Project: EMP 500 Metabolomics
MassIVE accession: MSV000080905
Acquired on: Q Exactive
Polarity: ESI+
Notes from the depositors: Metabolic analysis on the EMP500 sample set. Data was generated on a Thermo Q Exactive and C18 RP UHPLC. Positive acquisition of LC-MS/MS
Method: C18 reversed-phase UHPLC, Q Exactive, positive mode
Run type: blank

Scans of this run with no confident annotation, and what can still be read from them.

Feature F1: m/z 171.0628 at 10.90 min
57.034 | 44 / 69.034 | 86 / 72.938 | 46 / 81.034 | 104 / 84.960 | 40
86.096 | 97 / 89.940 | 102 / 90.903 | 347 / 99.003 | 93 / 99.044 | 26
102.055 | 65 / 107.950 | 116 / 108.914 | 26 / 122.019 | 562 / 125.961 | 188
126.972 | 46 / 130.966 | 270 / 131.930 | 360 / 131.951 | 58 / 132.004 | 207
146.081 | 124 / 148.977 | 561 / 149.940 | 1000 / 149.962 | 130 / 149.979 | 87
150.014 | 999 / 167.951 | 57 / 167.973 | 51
Tentative composition C6H12NaO4+. This spectrum alone may not be enough to confirm it. Some main peaks are unassigned, so the spectrum may be mixed.

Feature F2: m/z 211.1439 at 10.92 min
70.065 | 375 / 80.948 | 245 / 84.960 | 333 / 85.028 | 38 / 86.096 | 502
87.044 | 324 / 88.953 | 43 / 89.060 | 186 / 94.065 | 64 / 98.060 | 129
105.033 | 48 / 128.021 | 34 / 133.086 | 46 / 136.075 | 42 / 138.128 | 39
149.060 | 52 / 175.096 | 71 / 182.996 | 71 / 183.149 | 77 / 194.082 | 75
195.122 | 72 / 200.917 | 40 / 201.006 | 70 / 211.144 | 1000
Tentatively Cyclo(proline-leucine), CC(C)CC1NC(=O)C2CCCN2C1=O or a related isomer (C11H18N2O2, [M+H]+).
Structure candidates for C11H18N2O2 [M+H]+, most likely first: Cyclo(proline-leucine), CC(C)CC1NC(=O)C2CCCN2C1=O 25% | none of these 75%
Peaks: 70.065 C4H8N+ | 85.028 C4H5O2+ | 86.096 C5H12N+ | 87.044 C4H7O2+ | 94.065 C6H8N+ | 98.060 C5H8NO+ | 105.033 C7H5O+ | 136.075 C8H10NO+ (loss of C3H9NO) | 138.128 C9H16N+ (loss of C2H3NO2) | 183.149 C10H19N2O+ (loss of CO) | 211.144 precursor

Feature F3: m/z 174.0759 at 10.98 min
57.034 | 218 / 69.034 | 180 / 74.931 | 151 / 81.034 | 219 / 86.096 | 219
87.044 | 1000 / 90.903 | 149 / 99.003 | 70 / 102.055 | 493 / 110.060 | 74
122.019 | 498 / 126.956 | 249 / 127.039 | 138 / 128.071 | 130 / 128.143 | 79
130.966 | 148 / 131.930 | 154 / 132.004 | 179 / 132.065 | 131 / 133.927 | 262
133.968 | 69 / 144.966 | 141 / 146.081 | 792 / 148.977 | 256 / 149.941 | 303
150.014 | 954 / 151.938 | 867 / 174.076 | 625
Tentative composition C7H12NO4+. This spectrum alone may not be enough to confirm it.
